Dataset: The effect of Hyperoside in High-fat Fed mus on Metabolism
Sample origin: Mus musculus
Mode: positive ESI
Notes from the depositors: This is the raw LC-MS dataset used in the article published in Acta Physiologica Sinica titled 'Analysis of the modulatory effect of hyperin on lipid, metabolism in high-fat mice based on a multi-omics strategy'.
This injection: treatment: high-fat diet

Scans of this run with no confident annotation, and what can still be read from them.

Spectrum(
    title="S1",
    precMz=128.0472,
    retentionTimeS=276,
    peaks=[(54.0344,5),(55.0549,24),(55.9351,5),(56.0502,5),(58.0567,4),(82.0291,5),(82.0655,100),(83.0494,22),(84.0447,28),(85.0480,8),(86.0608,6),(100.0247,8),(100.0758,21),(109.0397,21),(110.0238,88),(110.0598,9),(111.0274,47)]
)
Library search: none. No formula scored well. Fragments with one fitting formula: 84.0447 C4H6NO+, 83.0494 C5H7O+, 82.0291 C4H4NO+.

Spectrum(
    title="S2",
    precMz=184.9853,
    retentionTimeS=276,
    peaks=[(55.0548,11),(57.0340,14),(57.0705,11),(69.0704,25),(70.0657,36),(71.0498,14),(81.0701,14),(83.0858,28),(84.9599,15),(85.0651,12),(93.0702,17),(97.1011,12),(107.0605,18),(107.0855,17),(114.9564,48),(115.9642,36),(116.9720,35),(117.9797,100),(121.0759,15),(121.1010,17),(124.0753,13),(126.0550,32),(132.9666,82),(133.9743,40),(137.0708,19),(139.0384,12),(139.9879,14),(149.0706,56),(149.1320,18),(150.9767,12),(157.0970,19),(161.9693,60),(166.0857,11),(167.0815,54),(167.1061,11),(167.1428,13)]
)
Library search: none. No formula scored well.

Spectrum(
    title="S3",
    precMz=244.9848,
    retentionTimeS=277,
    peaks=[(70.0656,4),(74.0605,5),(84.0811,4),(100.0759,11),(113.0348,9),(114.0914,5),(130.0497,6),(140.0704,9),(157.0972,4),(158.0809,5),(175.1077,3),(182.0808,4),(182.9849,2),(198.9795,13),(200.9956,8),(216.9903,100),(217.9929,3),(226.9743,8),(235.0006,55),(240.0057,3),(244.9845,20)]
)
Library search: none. No formula scored well. Precursor loses CO to 216.9903, CH2O2 to 198.9795.

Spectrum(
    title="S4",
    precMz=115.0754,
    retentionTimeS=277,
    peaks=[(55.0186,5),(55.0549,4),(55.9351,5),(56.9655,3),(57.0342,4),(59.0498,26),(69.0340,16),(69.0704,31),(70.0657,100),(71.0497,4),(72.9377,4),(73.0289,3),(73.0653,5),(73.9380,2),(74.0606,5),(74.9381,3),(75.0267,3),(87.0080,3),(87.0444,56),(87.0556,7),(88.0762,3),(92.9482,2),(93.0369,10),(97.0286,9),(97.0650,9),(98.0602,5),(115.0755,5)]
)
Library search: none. No formula scored well. Precursor loses C2H4 to 87.0444, CH2O2 to 69.0704, C2H6O to 69.0340. Fragments with one fitting formula: 97.0650 C6H9O+, 87.0556 C3H7N2O+, 87.0444 C4H7O2+.

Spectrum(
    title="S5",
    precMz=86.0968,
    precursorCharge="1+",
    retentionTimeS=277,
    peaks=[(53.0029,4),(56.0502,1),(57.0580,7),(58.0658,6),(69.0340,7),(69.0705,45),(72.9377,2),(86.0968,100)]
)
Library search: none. No formula scored well. Precursor loses NH3 to 69.0705, C2H4 to 58.0658.

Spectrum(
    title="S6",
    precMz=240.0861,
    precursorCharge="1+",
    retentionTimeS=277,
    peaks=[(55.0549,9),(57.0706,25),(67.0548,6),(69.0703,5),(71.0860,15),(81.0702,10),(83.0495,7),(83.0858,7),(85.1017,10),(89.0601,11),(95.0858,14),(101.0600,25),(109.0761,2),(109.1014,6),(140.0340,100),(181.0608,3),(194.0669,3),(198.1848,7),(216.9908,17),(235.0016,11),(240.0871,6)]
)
Likely formula C11H13NO5 ([M+H]+, ion C11H14NO5+).
Peak assignments: 240.0871 = precursor | 140.0340 = C6H6NO3+ | 109.1014 = C8H13+ | 101.0600 = C5H9O2+ | 95.0858 = C7H11+ | 89.0601 = C4H9O2+ | 83.0858 = C6H11+ | 83.0495 = C5H7O+ | 81.0702 = C6H9+ | 71.0860 = C5H11+ | 69.0703 = C5H9+ | 67.0548 = C5H7+ | 57.0706 = C4H9+ | 55.0549 = C4H7+

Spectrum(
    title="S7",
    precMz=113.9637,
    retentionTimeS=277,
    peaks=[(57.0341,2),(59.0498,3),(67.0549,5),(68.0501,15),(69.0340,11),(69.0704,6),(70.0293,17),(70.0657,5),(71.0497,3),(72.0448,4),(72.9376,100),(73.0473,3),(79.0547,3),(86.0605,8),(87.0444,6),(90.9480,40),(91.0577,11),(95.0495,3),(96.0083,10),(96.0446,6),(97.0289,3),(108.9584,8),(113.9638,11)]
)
Probably not a sample metabolite as such: iron adduct ion, FeC2H4NO+.

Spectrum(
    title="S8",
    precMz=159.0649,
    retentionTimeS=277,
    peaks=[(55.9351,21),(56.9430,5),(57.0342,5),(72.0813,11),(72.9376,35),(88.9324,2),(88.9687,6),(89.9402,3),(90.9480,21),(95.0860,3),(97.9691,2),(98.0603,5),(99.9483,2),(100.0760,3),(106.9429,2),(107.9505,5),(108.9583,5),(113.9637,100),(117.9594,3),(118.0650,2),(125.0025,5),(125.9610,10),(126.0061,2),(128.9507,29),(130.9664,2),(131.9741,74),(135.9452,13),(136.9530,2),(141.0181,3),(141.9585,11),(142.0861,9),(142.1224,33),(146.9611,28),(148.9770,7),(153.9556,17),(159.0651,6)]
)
Ion formula probably C7H11O4+. This spectrum alone may not be enough to confirm it. Much of the strong signal is not assigned to this ion.

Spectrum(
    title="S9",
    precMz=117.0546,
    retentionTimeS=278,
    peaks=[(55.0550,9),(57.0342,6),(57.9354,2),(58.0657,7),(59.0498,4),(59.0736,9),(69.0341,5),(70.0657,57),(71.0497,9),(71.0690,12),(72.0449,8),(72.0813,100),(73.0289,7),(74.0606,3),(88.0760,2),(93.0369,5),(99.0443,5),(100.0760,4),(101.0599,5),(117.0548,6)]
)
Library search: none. No formula scored well. Fragments with one fitting formula: 101.0599 C5H9O2+, 99.0443 C5H7O2+, 72.0449 C3H6NO+.

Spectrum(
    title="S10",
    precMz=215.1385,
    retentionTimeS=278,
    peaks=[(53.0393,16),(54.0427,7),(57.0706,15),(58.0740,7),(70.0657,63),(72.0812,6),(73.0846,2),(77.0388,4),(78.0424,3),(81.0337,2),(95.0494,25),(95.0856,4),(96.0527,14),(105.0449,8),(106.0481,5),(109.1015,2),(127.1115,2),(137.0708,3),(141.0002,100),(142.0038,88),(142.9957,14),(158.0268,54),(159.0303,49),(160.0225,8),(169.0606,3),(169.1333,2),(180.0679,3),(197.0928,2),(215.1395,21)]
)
Ion formula probably C10H19N2O3+. This spectrum alone may not be enough to confirm it. Much of the strong signal is not assigned to this ion.

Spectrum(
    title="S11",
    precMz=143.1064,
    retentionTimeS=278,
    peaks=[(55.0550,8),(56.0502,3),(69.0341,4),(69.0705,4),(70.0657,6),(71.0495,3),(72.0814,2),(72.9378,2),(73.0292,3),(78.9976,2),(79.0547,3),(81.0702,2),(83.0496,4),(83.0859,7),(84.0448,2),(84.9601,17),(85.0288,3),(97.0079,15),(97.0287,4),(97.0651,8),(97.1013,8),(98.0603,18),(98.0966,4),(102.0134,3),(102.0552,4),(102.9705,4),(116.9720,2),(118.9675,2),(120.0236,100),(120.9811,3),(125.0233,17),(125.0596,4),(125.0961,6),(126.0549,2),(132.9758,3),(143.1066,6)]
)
Ion formula probably C8H15O2+. Much of the strong signal is not assigned to this ion.

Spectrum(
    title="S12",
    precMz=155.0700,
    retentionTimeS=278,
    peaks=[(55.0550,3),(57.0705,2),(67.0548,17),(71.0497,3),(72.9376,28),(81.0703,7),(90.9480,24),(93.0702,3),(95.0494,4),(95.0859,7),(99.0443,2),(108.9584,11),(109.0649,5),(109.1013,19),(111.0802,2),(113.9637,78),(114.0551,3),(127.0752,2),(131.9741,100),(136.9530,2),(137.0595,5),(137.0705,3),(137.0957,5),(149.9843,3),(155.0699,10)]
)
Ion formula C8H11O3+; adduct and structure open. Much of the strong signal is not assigned to this ion.

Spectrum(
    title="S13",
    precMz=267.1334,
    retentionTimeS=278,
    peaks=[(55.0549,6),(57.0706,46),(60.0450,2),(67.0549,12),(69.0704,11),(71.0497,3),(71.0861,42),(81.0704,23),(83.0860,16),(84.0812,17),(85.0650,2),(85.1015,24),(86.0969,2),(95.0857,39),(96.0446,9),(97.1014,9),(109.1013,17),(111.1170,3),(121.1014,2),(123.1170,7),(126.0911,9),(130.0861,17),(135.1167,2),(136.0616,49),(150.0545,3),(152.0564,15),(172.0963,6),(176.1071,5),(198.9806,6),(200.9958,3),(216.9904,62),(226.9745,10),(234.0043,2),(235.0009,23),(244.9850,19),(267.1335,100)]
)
Likely formula C13H19N2O4 ([M]+, ion C13H19N2O4+).
Possible structures for C13H19N2O4 [M]+ (probability): CC(=O)NC(CCCC[n+]1cccc(O)c1)C(=O)O (in silico) (0.22) | other (0.78)
Peak assignments: 267.1335 = precursor | 176.1071 = C11H14NO+ loss of C2H5NO3 | 172.0963 = C8H14NO3+ loss of C5H5NO | 150.0545 = C8H8NO2+ | 130.0861 = C6H12NO2+ | 126.0911 = C7H12NO+ | 123.1170 = C9H15+ | 111.1170 = C8H15+ | 109.1013 = C8H13+ | 97.1014 = C7H13+ | 96.0446 = C5H6NO+ | 95.0857 = C7H11+ | 85.1015 = C6H13+ | 84.0812 = C5H10N+ | 83.0860 = C6H11+ | 81.0704 = C6H9+ | 71.0861 = C5H11+ | 71.0497 = C4H7O+ | 69.0704 = C5H9+ | 67.0549 = C5H7+ | 57.0706 = C4H9+ | 55.0549 = C4H7+

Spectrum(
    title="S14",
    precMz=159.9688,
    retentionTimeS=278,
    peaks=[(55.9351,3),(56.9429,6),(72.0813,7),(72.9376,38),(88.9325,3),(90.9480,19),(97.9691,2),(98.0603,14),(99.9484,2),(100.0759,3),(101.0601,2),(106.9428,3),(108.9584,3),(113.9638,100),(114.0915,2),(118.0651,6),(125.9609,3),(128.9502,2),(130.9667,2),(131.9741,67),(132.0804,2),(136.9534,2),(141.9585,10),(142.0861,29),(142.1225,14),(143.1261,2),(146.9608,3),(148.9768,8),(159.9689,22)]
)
Reads as inorganic or metal-containing ion.

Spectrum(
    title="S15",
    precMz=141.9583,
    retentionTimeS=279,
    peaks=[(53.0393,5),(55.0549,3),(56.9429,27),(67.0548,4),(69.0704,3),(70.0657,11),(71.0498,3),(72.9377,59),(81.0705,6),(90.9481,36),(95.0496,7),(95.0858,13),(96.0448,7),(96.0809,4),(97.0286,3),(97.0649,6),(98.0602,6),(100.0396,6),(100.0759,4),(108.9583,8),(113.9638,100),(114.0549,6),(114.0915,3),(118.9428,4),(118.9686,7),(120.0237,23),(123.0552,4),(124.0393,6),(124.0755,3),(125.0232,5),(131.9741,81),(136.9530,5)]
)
Reads as inorganic or metal-containing ion.

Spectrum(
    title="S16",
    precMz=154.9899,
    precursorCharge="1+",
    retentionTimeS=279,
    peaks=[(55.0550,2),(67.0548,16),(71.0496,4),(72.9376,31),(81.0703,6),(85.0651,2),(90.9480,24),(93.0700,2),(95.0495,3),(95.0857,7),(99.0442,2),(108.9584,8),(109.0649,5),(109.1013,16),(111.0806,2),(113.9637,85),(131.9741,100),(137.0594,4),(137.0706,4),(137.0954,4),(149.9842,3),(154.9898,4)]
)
Probably not a sample metabolite as such: iron adduct ion, FeC4H7N2O+.
